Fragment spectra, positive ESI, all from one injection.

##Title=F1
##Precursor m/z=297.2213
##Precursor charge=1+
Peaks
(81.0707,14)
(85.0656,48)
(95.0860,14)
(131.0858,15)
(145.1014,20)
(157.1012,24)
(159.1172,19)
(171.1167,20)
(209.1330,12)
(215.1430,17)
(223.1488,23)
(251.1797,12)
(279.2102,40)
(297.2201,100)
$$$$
Precursor loses C2H6O to 251.1797. Small ions: 171.1167 C13H15+, 159.1172 C12H15+, 157.1012 C12H13+, 145.1014 C11H13+, 131.0858 C10H11+, 95.0860 C7H11+. Elutes at 3.5 min.

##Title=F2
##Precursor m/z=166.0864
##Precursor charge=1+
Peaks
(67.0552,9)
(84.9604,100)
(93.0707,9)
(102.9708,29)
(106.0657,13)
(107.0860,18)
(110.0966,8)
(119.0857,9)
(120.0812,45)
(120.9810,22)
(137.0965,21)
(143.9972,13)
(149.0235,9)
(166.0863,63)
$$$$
Composition C9H12NO2+; not identified further. Some main peaks are unassigned, so the spectrum may be mixed. Elutes at 3.5 min.

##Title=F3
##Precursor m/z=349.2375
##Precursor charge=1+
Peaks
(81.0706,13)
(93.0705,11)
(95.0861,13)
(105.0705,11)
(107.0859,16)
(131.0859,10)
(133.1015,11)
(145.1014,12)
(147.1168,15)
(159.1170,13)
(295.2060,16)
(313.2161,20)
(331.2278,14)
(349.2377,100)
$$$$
Likely Alfadolone, CC12CC(=O)C3C(CCC4CC(O)CCC43C)C1CCC2C(=O)CO or a close isomer (C21H32O4, [M+H]+). Class: Steroids and steroid derivatives. Estimated probability 0.71. Elutes at 3.6 min.
Peak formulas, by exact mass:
  81.0706 C6H9+
  93.0705 C7H9+
  95.0861 C7H11+
  105.0705 C8H9+
  107.0859 C8H11+
  131.0859 C10H11+
  133.1015 C10H13+
  145.1014 C11H13+
  147.1168 C11H15+
  159.1170 C12H15+ loss of C9H18O4
  295.2060 C21H27O+ loss of 3 H2O
  313.2161 C21H29O2+ loss of 2 H2O
  331.2278 C21H31O3+ loss of H2O
  349.2377 C21H33O4+ (precursor)
Possible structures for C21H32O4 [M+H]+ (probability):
  Alfadolone, CC12CC(=O)C3C(CCC4CC(O)CCC43C)C1CCC2C(=O)CO (33%)
  CC1(O)CCC2C(CCC3C2C(=O)CC2(C)C(C(=O)CO)CCC32)C1 (7%)
  CC12CC(=O)C3C(CCC4CC(O)CCC43C)C1CCC2CC(=O)O (7%)
  CC(=O)C1CCC2C3CCC4CC(O)C(O)CC4(C)C3C(=O)CC12C (5%)
  not listed (48%)

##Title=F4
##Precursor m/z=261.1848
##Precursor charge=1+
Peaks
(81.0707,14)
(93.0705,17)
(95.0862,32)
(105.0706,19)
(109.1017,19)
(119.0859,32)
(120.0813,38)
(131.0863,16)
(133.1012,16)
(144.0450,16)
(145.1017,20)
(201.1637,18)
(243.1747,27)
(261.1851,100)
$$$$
Precursor loses H2O to 243.1747, C2H4O2 to 201.1637. Small ions: 145.1017 C11H13+, 133.1012 C10H13+, 131.0863 C10H11+, 119.0859 C9H11+, 109.1017 C8H13+, 105.0706 C8H9+, 95.0862 C7H11+, 93.0705 C7H9+. Elutes at 3.6 min.

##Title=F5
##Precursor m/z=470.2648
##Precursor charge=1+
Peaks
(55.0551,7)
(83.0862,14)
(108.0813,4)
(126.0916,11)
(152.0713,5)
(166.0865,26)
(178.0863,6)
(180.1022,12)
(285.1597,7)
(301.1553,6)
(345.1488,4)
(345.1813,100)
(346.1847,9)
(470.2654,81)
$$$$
Ion formula probably C26H36N3O5+. Possibly formed in the source. Estimated probability 0.86. Elutes at 3.6 min.
Peak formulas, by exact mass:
  55.0551 C4H7+
  83.0862 C6H11+
  126.0916 C7H12NO+
  152.0713 C8H10NO2+
  166.0865 C9H12NO2+
  178.0863 C10H12NO2+
  180.1022 C10H14NO2+
  285.1597 C17H21N2O2+ loss of C9H15NO3
  301.1553 C17H21N2O3+ loss of C9H15NO2
  345.1488 C23H21O3+ loss of C3H15N3O2
  345.1813 C19H25N2O4+ loss of C7H11NO
  470.2654 C26H36N3O5+ (precursor)

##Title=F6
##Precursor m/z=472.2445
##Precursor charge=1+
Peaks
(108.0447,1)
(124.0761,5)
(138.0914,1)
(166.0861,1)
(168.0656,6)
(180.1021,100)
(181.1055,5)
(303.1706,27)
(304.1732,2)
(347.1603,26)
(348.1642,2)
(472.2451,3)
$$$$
Small ions: 168.0656 C8H10NO3+. Ranked ion formulas (unconfirmed): C25H34N3O6+ (score 0.48, explains 81%). Elutes at 3.7 min.

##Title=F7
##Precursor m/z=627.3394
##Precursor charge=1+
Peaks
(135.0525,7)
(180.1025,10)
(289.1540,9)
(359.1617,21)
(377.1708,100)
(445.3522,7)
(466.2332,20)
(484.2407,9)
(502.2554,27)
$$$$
Ion formula probably C33H47N4O8+. Estimated probability 0.63. Elutes at 3.7 min.
Peak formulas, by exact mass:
  180.1025 C10H14NO2+
  359.1617 C19H23N2O5+
  377.1708 C19H25N2O6+
  466.2332 C23H34N2O8+•
  502.2554 C26H36N3O7+ loss of C7H11NO

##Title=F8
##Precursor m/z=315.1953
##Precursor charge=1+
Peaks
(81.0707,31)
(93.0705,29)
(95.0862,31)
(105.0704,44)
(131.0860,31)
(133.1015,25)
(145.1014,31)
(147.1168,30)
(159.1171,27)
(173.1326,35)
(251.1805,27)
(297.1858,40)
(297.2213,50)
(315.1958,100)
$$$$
Composition C20H27O3+; not identified further. Estimated probability 1.00. Elutes at 3.8 min.
Peak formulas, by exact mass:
  81.0707 C6H9+
  93.0705 C7H9+
  95.0862 C7H11+
  105.0704 C8H9+
  131.0860 C10H11+ loss of C10H16O3
  133.1015 C10H13+ loss of C10H14O3
  145.1014 C11H13+ loss of C9H14O3
  147.1168 C11H15+ loss of C9H12O3
  159.1171 C12H15+ loss of C8H12O3
  173.1326 C13H17+ loss of C7H10O3
  251.1805 C19H23+ loss of CH2O2 + H2O
  297.1858 C20H25O2+ loss of H2O
  315.1958 C20H27O3+ (precursor)

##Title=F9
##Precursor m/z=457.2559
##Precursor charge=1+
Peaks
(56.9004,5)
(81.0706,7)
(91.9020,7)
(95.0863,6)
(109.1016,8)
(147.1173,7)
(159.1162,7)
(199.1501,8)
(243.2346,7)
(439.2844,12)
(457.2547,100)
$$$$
Ion formula probably C25H38NaO6+. Another ion of the same compound would help confirm this. Elutes at 3.8 min.

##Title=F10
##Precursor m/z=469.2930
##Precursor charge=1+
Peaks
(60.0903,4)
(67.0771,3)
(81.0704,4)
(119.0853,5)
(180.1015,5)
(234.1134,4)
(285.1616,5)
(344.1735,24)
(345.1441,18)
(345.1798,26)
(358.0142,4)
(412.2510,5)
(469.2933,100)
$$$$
Composition C27H42NaO5+; not identified further. Another ion of the same compound would help confirm this. Elutes at 3.8 min.

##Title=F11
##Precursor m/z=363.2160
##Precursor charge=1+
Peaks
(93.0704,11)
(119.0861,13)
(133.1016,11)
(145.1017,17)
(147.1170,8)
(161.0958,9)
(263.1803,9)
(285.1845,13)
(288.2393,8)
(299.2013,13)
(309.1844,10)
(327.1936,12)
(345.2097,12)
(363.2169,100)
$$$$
Ion C21H31O5+, likely [M+H]+ of C21H30O5; structure open. Estimated probability 0.77. Elutes at 3.9 min.
Peak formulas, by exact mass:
  93.0704 C7H9+
  119.0861 C9H11+
  133.1016 C10H13+
  145.1017 C11H13+
  147.1170 C11H15+
  161.0958 C11H13O+
  263.1803 C20H23+ loss of CH8O5
  299.2013 C20H27O2+ loss of CH2O2 + H2O
  363.2169 C21H31O5+ (precursor)
Possible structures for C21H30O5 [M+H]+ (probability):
  17,21-dihydroxy-5beta-pregnane-3,11,20-trione, CC12CCC(=O)CC1CCC1C2C(=O)CC2(C)C1CCC2(O)C(=O)CO (43%)
  CC(=O)C1(O)CCC2C3CCC45OC4OC(=O)CCC5(C)C3CCC21C (6%)
  CC(=O)C1(O)CCC2C3CCC4C(O)C(=O)CCC4(C)C3C(=O)CC21C (4%)
  5beta-Dihydroaldosterone, CC12CCC(=O)CC1CCC1C2C(O)CC2(C=O)C(C(=O)CO)CCC12 (4%)
  not listed (43%)

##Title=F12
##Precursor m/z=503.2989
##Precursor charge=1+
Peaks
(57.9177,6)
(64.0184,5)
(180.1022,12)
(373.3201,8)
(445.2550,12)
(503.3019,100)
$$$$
Composition C27H44NaO7+; not identified further. This scan alone may not settle the call. Elutes at 3.9 min.

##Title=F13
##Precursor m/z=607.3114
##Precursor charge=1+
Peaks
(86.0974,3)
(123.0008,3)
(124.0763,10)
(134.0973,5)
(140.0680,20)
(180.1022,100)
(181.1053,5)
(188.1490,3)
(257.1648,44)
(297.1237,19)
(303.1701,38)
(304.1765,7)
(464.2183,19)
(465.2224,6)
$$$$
Ion formula probably C33H43N4O7+. Estimated probability 0.72. Elutes at 3.9 min.
Peak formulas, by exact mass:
  124.0763 C7H10NO+
  134.0973 C9H12N+
  180.1022 C10H14NO2+
  257.1648 C16H21N2O+
  297.1237 C17H17N2O3+
  304.1765 C14H26NO6+
  464.2183 C26H30N3O5+ loss of C7H13NO2

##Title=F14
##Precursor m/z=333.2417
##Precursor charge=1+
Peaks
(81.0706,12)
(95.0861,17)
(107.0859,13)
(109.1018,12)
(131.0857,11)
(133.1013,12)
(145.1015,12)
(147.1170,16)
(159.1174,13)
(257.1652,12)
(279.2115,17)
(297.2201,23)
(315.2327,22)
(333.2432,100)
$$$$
[M+H]+ of C21H32O3; best candidate, uncertain: Alfaxalone, CC(=O)C1CCC2C3CCC4CC(O)CCC4(C)C3C(=O)CC12C. Estimated probability 0.66. Elutes at 3.9 min.
Peak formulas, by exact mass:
  81.0706 C6H9+
  95.0861 C7H11+
  107.0859 C8H11+
  109.1018 C8H13+
  131.0857 C10H11+
  133.1013 C10H13+
  145.1015 C11H13+ loss of C10H20O3
  147.1170 C11H15+ loss of C10H18O3
  159.1174 C12H15+ loss of C9H18O3
  279.2115 C21H27+ loss of 3 H2O
  315.2327 C21H31O2+ loss of H2O
  333.2432 C21H33O3+ (precursor)
Possible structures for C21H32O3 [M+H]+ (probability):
  Alfaxalone, CC(=O)C1CCC2C3CCC4CC(O)CCC4(C)C3C(=O)CC12C (66%)
  CC(=O)C1CCC2C3CC(=O)C4CC(O)CCC4(C)C3CCC12C (5%)
  not listed (29%)

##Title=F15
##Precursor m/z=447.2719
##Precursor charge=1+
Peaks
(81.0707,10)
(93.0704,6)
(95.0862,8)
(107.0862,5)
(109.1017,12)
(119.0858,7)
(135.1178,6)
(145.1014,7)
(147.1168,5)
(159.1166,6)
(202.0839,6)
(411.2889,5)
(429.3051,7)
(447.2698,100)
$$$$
Small ions: 147.1168 C11H15+, 145.1014 C11H13+, 119.0858 C9H11+, 109.1017 C8H13+, 107.0862 C8H11+, 95.0862 C7H11+, 93.0704 C7H9+. Elutes at 3.9 min.

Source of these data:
Sample origin: Rattus norvegicus
Mass spectrometer: Q Exactive
Sleep: ad libitum
Extract: methanol-water methanol-water (1:1)
Latitude and longitude as deposited: 42.06 N, 87.67 W
Material: feces
Treatment: prebiotic diet (GOS and polydextrose)
Strain: Sprague Dawley
Time: time point 4
Method: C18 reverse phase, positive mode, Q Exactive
Data set: ONR Primary - Stool and Plasma
